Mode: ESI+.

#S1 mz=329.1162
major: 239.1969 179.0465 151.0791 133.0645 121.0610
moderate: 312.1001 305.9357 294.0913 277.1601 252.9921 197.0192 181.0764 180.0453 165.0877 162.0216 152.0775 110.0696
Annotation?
Tentative formulas, best first: C14H21N2O5S+ (score 0.10, explains 62%). Retention time: 1.9 min.

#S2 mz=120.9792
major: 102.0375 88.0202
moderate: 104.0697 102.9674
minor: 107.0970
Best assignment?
Precursor loses H2O to 102.9674. Retention time: 1.3 min.

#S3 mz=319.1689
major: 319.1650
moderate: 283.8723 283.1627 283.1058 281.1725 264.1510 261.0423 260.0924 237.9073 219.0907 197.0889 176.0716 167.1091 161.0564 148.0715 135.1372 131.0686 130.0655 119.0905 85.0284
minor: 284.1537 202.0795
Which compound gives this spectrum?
Small ions: 130.0655 C9H8N+, 85.0284 C4H5O2+. Possible markers: 130.0655 (indole methylene). Retention time: 2.7 min.

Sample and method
Species: Homo sapiens
Instrument: maXis
Sample metadata: material: skin swab, Armpit; method: C18 positive ESI, maXis Q-TOF; treatment: personal products before study; clinical group: healthy; time: week 0.5
Data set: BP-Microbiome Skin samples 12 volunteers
